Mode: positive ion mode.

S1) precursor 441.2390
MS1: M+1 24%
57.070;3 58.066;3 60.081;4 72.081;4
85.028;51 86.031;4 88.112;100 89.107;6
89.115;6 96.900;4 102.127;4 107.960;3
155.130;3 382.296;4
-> Composition C25H38KO4+; not identified further. Another ion of the same compound would help confirm this. Some main peaks are unassigned, so the spectrum may be mixed. Observed at 400 s. CE 27.5.

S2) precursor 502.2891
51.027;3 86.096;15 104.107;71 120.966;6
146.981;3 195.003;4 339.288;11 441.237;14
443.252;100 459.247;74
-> Probably LPE 18:1, C23H46NO7P, as [M+Na]+. The spectrum may be mixed. Observed at 401 s. CE 27.5.
Fragment ions: 459.247 = C21H41NaO7P+ (C2H5N lost) | 443.252 = C21H41NaO6P+ (C2H5NO lost) | 441.237 = C21H39NaO6P+ (C2H7NO lost) | 339.288 = C21H39O3+ | 104.107 = C5H14NO+ | 86.096 = C5H12N+

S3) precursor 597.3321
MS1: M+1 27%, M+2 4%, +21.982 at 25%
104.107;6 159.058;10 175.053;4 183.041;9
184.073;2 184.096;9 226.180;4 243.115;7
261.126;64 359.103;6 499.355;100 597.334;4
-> Tentatively hexadecanoyl-4'-phosphopantetheine, CCCCCCCCCCCCCCCC(=O)SCCNC(=O)CCNC(=O)C(O)C(C)(C)COP(=O)(O)O or a related isomer (C27H53N2O8PS, [M+H]+). Observed at 402 s. CE 27.5.
Fragment ions: 597.334 = C27H54N2O8PS+ precursor | 499.355 = C27H51N2O4S+ (H3PO4 lost) | 359.103 = C11H24N2O7PS+ | 261.126 = C11H21N2O3S+ | 243.115 = C11H19N2O2S+ | 184.096 = C9H14NO3+ | 183.041 = C5H12O5P+ | 159.058 = C6H11N2OS+ | 104.107 = C5H14NO+
Chance of each structure for C27H53N2O8PS [M+H]+: hexadecanoyl-4'-phosphopantetheine, CCCCCCCCCCCCCCCC(=O)SCCNC(=O)CCNC(=O)C(O)C(C)(C)COP(=O)(O)O 63% | none of these 37%

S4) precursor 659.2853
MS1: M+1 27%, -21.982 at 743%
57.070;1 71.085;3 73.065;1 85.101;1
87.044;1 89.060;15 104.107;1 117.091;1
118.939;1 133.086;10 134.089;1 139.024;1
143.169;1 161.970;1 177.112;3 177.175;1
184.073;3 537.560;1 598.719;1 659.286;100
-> [M+Na]+ of C33H50O8P2; best candidate, uncertain: CC(C)(C)c1ccc(OP2(=O)OCC3(CO2)COP(=O)(Oc2ccc(C(C)(C)C)cc2C(C)(C)C)OC3)c(C(C)(C)C)c1. Another ion of the same compound would help confirm this. Observed at 401 s. CE 27.5.
Fragment ions: 659.286 = C33H50NaO8P2+ precursor | 117.091 = C6H13O2+ | 87.044 = C4H7O2+ | 85.101 = C6H13+ | 73.065 = C4H9O+ | 71.085 = C5H11+ | 57.070 = C4H9+

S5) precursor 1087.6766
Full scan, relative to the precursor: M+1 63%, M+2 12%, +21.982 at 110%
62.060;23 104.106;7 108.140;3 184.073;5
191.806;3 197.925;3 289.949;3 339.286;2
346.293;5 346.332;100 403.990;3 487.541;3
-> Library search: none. No confident formula. Low-mass fragments fit 104.106 C5H14NO+, 62.060 C2H8NO+. Observed at 397 s. CE 27.5.

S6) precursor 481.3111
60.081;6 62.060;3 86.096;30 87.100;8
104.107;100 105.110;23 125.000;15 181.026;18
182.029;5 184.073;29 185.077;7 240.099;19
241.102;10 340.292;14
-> Composition C23H47NO7P+; not identified further. Class: Glycerophospholipids. What was isolated is the M+1 isotope of that ion. The spectrum may be mixed. Observed at 401 s. CE 27.5.

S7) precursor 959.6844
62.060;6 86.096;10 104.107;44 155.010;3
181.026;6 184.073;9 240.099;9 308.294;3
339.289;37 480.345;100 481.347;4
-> Best ion formula, uncertain: C48H101N2O12P2+. The spectrum may be mixed. Observed at 399 s. CE 27.5.
Fragment ions: 480.345 = C24H51NO6P+ | 339.289 = C21H39O3+ | 240.099 = C8H19NO5P+ | 181.026 = C5H10O5P+ | 104.107 = C5H14NO+ | 86.096 = C5H12N+ | 62.060 = C2H8NO+

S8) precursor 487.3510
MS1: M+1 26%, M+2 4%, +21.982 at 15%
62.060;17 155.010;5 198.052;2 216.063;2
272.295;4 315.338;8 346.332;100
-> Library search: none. Ranked ion formulas (unconfirmed): C29H47N2O4+, score 0.31. Precursor loses C2H8NO4P to 346.332. Low-mass fragments fit 62.060 C2H8NO+. Observed at 399 s. CE 27.5.

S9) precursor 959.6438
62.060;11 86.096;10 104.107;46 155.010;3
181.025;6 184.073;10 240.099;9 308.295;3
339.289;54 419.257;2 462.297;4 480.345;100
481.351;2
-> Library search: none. No confident formula. Low-mass fragments fit 104.107 C5H14NO+, 86.096 C5H12N+, 62.060 C2H8NO+. Commonly read as 104.107 (choline), though other structures fit. The spectrum may be mixed. Observed at 397 s. CE 27.5.

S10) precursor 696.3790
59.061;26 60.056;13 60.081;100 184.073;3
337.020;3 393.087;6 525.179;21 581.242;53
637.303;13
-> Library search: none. No confident formula. Low-mass fragments fit 60.081 C3H10N+, 59.061 C2H7N2+. Observed at 402 s. CE 27.5.

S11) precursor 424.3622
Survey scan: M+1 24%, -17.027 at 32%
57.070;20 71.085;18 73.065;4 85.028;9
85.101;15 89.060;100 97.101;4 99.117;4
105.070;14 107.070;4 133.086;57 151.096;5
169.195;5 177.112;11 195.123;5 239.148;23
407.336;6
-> Tentatively Laureth-5, CCCCCCCCCCCCOCCOCCOCCOCCOCCO or a related isomer (C22H46O6, [M+NH4]+). Class: Organooxygen compounds. Observed at 403 s. CE 27.5.
Fragment ions: 407.336 = C22H47O6+ (NH3 lost) | 239.148 = C10H23O6+ | 195.123 = C8H19O5+ | 169.195 = C12H25+ | 151.096 = C6H15O4+ | 107.070 = C4H11O3+ | 105.070 = C8H9+ | 99.117 = C7H15+ | 85.101 = C6H13+ | 85.028 = C4H5O2+ | 71.085 = C5H11+ | 57.070 = C4H9+
Chance of each structure for C22H46O6 [M+NH4]+: Laureth-5, CCCCCCCCCCCCOCCOCCOCCOCCOCCO 69% | CCCCCC(C)CCCCCOCCOCCOCCOCCOCCO 7% | CCCCCCCCC(C)CCOCCOCCOCCOCCOCCO 6% | CCCCCCC(C)CCCCOCCOCCOCCOCCOCCO 3% | none of these 15%

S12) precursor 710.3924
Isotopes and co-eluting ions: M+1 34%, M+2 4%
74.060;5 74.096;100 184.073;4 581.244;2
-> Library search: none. Ranked ion formulas (unconfirmed): C37H62NO8P2+, score 0.55; C33H60NO15+, score 0.14. Top candidate: [M+H]+ of C37H61NO8P2. Assuming C37H62NO8P2+: fragment formulas: 74.096 C4H12N+, 74.060 C3H8NO+. Observed at 402 s. CE 27.5.

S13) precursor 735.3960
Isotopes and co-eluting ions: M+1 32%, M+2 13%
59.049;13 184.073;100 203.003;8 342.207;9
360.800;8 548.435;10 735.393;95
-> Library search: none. Ranked ion formulas (unconfirmed): C43H56N2NaO7+, score 0.25. Low-mass fragments fit 59.049 C3H7O+. Observed at 403 s. CE 27.5.

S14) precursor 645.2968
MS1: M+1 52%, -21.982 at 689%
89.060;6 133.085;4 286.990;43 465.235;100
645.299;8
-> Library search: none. No confident formula. Precursor loses C6H12O6 to 465.235. Low-mass fragments fit 89.060 C4H9O2+. Observed at 399 s. CE 27.5.

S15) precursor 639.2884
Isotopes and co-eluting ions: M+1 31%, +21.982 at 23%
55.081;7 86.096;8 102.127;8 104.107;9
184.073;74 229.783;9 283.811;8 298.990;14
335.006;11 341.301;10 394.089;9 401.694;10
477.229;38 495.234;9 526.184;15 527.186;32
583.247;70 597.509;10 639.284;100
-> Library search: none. No confident formula. Low-mass fragments fit 104.107 C5H14NO+, 102.127 C6H16N+, 86.096 C5H12N+. Observed at 399 s. CE 27.5.

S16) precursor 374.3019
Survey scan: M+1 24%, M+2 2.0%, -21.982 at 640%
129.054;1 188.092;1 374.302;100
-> Composition C22H41NNaO2+; not identified further. Another ion of the same compound would help confirm this. Observed at 402 s. CE 27.5.

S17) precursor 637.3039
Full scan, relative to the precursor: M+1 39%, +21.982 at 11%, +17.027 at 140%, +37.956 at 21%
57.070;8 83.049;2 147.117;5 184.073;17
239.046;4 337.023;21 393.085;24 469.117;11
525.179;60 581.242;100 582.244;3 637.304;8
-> [M+H]+ of C33H50O8P2; best candidate, uncertain: CC(C)(C)c1ccc(OP2(=O)OCC3(CO2)COP(=O)(Oc2ccc(C(C)(C)C)cc2C(C)(C)C)OC3)c(C(C)(C)C)c1. Class: Organic phosphoric acids and derivatives. Observed at 400 s. CE 27.5.
Fragment ions: 637.304 = C33H51O8P2+ precursor | 581.242 = C29H43O8P2+ (C4H8 lost) | 525.179 = C25H35O8P2+ | 469.117 = C21H27O8P2+ | 393.085 = C15H23O8P2+ | 337.023 = C11H15O8P2+ | 239.046 = C11H12O4P+ | 147.117 = C11H15+ | 57.070 = C4H9+
Chance of each structure for C33H50O8P2 [M+H]+: CC(C)(C)c1ccc(OP2(=O)OCC3(CO2)COP(=O)(Oc2ccc(C(C)(C)C)cc2C(C)(C)C)OC3)c(C(C)(C)C)c1 65% | none of these 35%

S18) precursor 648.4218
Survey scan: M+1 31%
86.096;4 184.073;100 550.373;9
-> Likely formula C33H64NO10P ([M+H-H2O]+, ion C33H63NO9P+). Class: Glycerophospholipids. Observed at 397 s. CE 27.5.
Fragment ions: 86.096 = C5H12N+

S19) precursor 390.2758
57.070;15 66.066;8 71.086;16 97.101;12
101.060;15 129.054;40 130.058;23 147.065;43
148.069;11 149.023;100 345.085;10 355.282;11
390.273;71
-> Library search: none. Ranked ion formulas (unconfirmed): C20H41NO4P+, score 0.49. Low-mass fragments fit 147.065 C6H11O4+, 129.054 C6H9O3+, 101.060 C5H9O2+, 97.101 C7H13+, 71.086 C5H11+, 57.070 C4H9+. Observed at 403 s. CE 27.5.

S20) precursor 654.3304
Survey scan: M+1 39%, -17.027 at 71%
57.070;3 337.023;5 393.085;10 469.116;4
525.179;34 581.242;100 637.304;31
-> [M+NH4]+ of C33H50O8P2; best candidate, uncertain: CC(C)(C)c1ccc(OP2(=O)OCC3(CO2)COP(=O)(Oc2ccc(C(C)(C)C)cc2C(C)(C)C)OC3)c(C(C)(C)C)c1. Class: Organic phosphoric acids and derivatives. Observed at 399 s. CE 27.5.
Fragment ions: 637.304 = C33H51O8P2+ (NH3 lost) | 581.242 = C29H43O8P2+ (C4H11N lost) | 525.179 = C25H35O8P2+ | 393.085 = C15H23O8P2+ | 337.023 = C11H15O8P2+
Chance of each structure for C33H50O8P2 [M+NH4]+: CC(C)(C)c1ccc(OP2(=O)OCC3(CO2)COP(=O)(Oc2ccc(C(C)(C)C)cc2C(C)(C)C)OC3)c(C(C)(C)C)c1 66% | none of these 34%

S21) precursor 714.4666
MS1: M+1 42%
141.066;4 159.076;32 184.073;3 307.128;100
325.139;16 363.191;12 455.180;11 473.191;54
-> Likely Antioxidant 697, CC(C)(C)c1cc(CCC(=O)OCCNC(=O)C(=O)NCCOC(=O)CCc2cc(C(C)(C)C)c(O)c(C(C)(C)C)c2)cc(C(C)(C)C)c1O (C40H60N2O8, [M+NH4]+). Class: Carboxylic acids and derivatives. Observed at 397 s. CE 27.5.
Fragment ions: 473.191 = C24H29N2O8+ | 363.191 = C19H27N2O5+ | 325.139 = C15H21N2O6+ | 307.128 = C15H19N2O5+ | 159.076 = C6H11N2O3+ | 141.066 = C6H9N2O2+
Chance of each structure for C40H60N2O8 [M+NH4]+: Antioxidant 697, CC(C)(C)c1cc(CCC(=O)OCCNC(=O)C(=O)NCCOC(=O)CCc2cc(C(C)(C)C)c(O)c(C(C)(C)C)c2)cc(C(C)(C)C)c1O 84% | none of these 16%

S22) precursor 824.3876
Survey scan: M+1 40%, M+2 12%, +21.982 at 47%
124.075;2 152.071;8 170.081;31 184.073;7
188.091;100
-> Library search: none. No confident formula. Low-mass fragments fit 170.081 C8H12NO3+, 152.071 C8H10NO2+. Observed at 403 s. CE 27.5.

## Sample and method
Instrument: Thermo Q Exactive Orbitrap
Sample metadata: method: positive mode; run type: pooled QC; genotype: WT; chromatography: Reversed phase; Imtakt Cadenza CD-C18 (150 x 2.1mm, 3um); sample source: Heart; treatment: Control Diet
Title: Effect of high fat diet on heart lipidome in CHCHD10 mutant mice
